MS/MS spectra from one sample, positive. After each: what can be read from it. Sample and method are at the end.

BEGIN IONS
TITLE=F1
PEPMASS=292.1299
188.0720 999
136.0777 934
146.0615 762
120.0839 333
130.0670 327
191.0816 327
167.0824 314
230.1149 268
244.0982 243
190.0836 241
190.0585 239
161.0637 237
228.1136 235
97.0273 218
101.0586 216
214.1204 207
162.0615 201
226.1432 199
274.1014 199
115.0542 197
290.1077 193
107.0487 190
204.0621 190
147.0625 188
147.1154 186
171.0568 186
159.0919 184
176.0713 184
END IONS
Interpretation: Ion formula probably C14H18N3O4+. tR 108 s.

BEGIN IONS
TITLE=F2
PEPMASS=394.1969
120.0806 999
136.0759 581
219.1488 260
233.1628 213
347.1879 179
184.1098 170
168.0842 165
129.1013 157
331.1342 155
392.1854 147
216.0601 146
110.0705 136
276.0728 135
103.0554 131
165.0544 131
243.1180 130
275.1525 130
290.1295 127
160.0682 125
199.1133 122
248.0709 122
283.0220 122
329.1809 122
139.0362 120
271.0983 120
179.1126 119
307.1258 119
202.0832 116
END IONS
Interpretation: Fragments with one fitting formula: 120.0806 C8H10N+, 103.0554 C8H7+. tR 110 s.

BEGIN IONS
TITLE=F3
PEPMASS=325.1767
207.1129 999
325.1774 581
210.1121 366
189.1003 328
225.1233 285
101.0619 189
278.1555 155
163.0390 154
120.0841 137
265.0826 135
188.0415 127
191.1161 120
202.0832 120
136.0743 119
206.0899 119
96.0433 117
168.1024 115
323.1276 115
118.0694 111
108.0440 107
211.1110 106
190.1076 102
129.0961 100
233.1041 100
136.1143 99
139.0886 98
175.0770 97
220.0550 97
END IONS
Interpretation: Tentative formulas, best first: C16H25N2O5+ (score 0.26, explains 69%). tR 113 s.

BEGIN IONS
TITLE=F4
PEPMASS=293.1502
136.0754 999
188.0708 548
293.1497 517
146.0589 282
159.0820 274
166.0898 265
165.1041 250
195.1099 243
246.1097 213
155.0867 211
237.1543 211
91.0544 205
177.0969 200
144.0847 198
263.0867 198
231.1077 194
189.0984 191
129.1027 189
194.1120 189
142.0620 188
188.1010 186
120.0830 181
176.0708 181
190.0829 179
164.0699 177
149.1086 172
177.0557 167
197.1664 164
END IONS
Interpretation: Ion formula probably C15H21N2O4+. tR 116 s.

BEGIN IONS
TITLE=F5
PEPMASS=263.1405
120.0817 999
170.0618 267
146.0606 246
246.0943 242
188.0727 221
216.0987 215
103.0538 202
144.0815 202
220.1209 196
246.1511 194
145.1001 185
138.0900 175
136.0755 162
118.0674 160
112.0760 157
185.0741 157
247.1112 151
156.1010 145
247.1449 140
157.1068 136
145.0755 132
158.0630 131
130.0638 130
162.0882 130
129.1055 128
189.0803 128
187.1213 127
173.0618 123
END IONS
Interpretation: Ion formula probably C14H19N2O3+. A better scan would help confirm this. tR 120 s.

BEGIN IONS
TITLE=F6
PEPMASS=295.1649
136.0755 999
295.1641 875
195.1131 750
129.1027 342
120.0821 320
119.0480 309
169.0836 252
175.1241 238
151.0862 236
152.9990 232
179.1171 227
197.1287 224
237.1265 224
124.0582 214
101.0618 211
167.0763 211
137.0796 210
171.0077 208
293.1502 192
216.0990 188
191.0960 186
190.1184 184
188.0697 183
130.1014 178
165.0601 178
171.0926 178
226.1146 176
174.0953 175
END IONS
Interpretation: Composition C15H23N2O4+; not identified further. A better scan would help confirm this. tR 124 s.

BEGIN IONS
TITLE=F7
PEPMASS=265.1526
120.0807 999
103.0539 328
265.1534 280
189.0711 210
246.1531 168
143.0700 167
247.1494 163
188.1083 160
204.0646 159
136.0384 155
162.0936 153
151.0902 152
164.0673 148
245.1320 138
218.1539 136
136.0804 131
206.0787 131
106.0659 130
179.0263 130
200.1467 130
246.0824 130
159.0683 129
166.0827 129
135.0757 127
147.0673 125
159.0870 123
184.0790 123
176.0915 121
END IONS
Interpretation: Precursor loses C3H9N to 206.0787. Fragments with one fitting formula: 120.0807 C8H10N+, 103.0539 C8H7+. tR 124 s.

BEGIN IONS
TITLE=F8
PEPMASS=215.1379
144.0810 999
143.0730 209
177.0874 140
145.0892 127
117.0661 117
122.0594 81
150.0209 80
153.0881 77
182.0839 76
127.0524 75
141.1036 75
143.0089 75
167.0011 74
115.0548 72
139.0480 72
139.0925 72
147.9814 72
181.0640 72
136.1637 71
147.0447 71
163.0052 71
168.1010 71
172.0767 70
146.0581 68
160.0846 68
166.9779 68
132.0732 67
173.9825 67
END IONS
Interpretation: Unknown. tR 126 s.

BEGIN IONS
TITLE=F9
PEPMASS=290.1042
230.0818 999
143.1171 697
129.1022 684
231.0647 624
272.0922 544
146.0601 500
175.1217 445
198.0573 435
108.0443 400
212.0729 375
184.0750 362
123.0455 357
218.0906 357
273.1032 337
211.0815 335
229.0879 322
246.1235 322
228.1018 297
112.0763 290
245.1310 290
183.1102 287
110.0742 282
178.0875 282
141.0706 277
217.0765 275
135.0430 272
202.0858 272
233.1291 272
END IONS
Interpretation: Precursor loses H2O to 272.0922, C2H4O2 to 230.0818. Fragments with one fitting formula: 141.0706 C11H9+, 112.0763 C6H10NO+. tR 129 s.

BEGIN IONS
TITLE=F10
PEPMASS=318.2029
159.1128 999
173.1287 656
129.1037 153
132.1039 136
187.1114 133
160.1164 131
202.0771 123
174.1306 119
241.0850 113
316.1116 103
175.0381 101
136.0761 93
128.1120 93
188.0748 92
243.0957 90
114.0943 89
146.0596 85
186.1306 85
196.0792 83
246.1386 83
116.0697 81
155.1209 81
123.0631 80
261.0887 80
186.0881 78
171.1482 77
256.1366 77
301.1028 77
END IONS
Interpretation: Likely formula C14H27N3O5 ([M+H]+, ion C14H28N3O5+). tR 131 s.
Assigned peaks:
116.0697 C5H10NO2+
136.0761 C8H10NO+
146.0596 C9H8NO+
159.1128 C7H15N2O2+
171.1482 C9H19N2O+
173.1287 C8H17N2O2+
186.0881 C7H12N3O3+
187.1114 C13H15O+

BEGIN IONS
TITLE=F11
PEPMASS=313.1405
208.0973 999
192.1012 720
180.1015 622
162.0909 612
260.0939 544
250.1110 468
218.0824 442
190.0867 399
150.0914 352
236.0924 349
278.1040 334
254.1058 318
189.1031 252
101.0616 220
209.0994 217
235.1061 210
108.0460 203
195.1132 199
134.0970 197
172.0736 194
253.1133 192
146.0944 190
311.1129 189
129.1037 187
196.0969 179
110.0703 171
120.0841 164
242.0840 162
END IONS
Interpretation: Ion formula probably C14H21N2O6+. tR 138 s.
Assigned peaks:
134.0970 C9H12N+
150.0914 C9H12NO+
162.0909 C10H12NO+
180.1015 C10H14NO2+
189.1031 C11H13N2O+
190.0867 C11H12NO2+
192.1012 C11H14NO2+
195.1132 C10H15N2O2+
196.0969 C10H14NO3+
208.0973 C11H14NO3+
218.0824 C12H12NO3+ (loss of C2H9NO3)
236.0924 C12H14NO4+ (loss of C2H7NO2)
260.0939 C14H14NO4+ (loss of 2 H2O + NH3)
278.1040 C14H16NO5+ (loss of H2O + NH3)

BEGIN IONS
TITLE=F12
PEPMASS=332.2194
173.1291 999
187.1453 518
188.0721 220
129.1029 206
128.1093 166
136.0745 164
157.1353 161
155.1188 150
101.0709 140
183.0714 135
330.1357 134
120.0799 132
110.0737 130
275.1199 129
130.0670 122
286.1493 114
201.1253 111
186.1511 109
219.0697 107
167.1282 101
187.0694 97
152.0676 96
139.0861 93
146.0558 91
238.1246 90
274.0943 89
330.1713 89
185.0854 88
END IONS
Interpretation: Ion formula probably C15H30N3O5+. tR 142 s.
Ranked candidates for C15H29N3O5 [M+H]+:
Thr-Val-Leu, CC(C)CC(NC(=O)C(NC(=O)C(N)C(C)O)C(C)C)C(=O)O, p=15%
Ser-Ile-Ile, CCC(C)C(NC(=O)C(NC(=O)C(N)CO)C(C)CC)C(=O)O, p=5%
Ser-Leu-Leu, CC(C)CC(NC(=O)C(CC(C)C)NC(=O)C(N)CO)C(=O)O, p=4%
other, p=76%
Assigned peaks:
101.0709 C4H9N2O+
120.0799 C8H10N+
129.1029 C6H13N2O+
139.0861 C7H11N2O+
146.0558 C4H8N3O3+
152.0676 C3H10N3O4+
155.1188 C8H15N2O+
173.1291 C8H17N2O2+
187.1453 C9H19N2O2+
201.1253 C12H15N3+•

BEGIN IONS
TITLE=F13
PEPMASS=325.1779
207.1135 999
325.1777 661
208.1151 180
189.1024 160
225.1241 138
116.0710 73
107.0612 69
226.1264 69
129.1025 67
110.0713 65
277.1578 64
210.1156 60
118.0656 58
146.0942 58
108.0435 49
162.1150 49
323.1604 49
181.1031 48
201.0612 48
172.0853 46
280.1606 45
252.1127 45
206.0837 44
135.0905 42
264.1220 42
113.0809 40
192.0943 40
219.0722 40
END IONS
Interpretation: Ion formula probably C16H25N2O5+. A better scan would help confirm this. tR 143 s.
Assigned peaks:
107.0612 C6H7N2+
108.0435 C6H6NO+
116.0710 C5H10NO2+
118.0656 C8H8N+
129.1025 C6H13N2O+
189.1024 C11H13N2O+
207.1135 C11H15N2O2+
225.1241 C11H17N2O3+
264.1220 C14H18NO4+ (loss of C2H7NO)
325.1777 C16H25N2O5+ (precursor)

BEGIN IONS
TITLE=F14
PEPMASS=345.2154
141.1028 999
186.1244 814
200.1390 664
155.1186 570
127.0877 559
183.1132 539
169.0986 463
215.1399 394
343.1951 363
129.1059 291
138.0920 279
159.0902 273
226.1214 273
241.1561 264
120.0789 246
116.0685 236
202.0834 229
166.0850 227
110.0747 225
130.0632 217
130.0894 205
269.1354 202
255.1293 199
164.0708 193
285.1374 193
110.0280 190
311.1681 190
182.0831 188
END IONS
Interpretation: Likely formula C15H28N4O5 ([M+H]+, ion C15H29N4O5+). A better scan would help confirm this. tR 146 s.
Ranked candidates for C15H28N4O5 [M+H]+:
Asn-Val-Leu, CC(C)CC(NC(=O)C(NC(=O)C(N)CC(N)=O)C(C)C)C(=O)O, p=15%
Asn-Val-Ile, CCC(C)C(NC(=O)C(NC(=O)C(N)CC(N)=O)C(C)C)C(=O)O, p=4%
other, p=81%
Assigned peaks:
127.0877 C6H11N2O+
138.0920 C8H12NO+
141.1028 C7H13N2O+
155.1186 C8H15N2O+
164.0708 C9H10NO2+
166.0850 C7H10N4O+•
182.0831 C12H10N2+•
183.1132 C9H15N2O2+
186.1244 C8H16N3O2+
200.1390 C9H18N3O2+
202.0834 C7H12N3O4+
215.1399 C10H19N2O3+
241.1561 C12H21N2O3+
269.1354 C12H19N3O4+•

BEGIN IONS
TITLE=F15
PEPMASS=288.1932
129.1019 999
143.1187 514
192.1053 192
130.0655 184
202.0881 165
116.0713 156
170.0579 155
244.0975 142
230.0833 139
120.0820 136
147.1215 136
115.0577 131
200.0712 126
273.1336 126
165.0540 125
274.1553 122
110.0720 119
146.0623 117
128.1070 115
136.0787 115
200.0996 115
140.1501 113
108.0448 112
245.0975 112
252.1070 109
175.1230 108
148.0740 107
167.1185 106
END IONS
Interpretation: Likely formula C13H25N3O4 ([M+H]+, ion C13H26N3O4+). A better scan would help confirm this. tR 147 s.
Assigned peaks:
108.0448 C6H6NO+
110.0720 C5H8N3+
116.0713 C5H10NO2+
120.0820 C8H10N+
128.1070 C7H14NO+
129.1019 C6H13N2O+
130.0655 C9H8N+
143.1187 C7H15N2O+
167.1185 C9H15N2O+
170.0579 C8H10O4+•
175.1230 C11H15N2+

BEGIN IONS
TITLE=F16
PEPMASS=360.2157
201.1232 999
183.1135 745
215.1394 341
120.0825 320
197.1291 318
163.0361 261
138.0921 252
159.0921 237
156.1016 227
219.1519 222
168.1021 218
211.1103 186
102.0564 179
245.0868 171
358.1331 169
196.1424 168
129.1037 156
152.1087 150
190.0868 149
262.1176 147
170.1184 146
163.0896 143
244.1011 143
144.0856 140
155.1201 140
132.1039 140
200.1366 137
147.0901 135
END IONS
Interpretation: Likely formula C16H29N3O6 ([M+H]+, ion C16H30N3O6+). A better scan would help confirm this. tR 151 s.
Assigned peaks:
138.0921 C8H12NO+
156.1016 C8H14NO2+
159.0921 C10H11N2+
163.0361 C4H7N2O5+
168.1021 C9H14NO2+
170.1184 C9H16NO2+
183.1135 C9H15N2O2+
190.0868 C11H12NO2+
197.1291 C10H17N2O2+
201.1232 C9H17N2O3+
215.1394 C10H19N2O3+
262.1176 C13H16N3O3+ (loss of C3H14O3)

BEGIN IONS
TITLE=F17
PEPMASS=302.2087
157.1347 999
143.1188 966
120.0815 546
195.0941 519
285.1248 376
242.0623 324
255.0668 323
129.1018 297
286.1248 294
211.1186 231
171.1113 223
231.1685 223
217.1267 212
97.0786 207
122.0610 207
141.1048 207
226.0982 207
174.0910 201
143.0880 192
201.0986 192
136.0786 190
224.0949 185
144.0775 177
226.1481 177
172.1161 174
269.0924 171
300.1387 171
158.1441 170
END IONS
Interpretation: Ion formula probably C14H28N3O4+. A better scan would help confirm this. tR 153 s.

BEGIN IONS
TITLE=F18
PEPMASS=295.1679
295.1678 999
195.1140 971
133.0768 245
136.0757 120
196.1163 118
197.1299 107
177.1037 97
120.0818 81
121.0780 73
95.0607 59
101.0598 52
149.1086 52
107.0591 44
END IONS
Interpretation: Ion formula probably C15H23N2O4+. tR 154 s.
Assigned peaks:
95.0607 C5H7N2+
101.0598 C5H9O2+
120.0818 C8H10N+
133.0768 C8H9N2+
136.0757 C8H10NO+
149.1086 C9H13N2+
177.1037 C10H13N2O+
195.1140 C10H15N2O2+
197.1299 C10H17N2O2+ (loss of C5H6O2)
295.1678 C15H23N2O4+ (precursor)

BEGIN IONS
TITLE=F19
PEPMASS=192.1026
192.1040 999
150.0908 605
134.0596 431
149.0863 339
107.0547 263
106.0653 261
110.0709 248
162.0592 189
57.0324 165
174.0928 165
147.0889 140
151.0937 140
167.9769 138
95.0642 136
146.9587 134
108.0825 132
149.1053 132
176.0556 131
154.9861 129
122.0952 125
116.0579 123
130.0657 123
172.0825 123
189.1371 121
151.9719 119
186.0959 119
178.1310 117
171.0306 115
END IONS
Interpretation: Precursor loses H2O to 174.0928, C2H2O to 150.0908. Fragments with one fitting formula: 130.0657 C9H8N+, 106.0653 C7H8N+, 57.0324 C3H5O+. tR 157 s.

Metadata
Species: Homo sapiens
Instrument: maXis
Study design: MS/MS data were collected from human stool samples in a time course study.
Material: stool
Method: maXis instrument, MS/MS
Study: Human Stool Study from Human Stool
Repository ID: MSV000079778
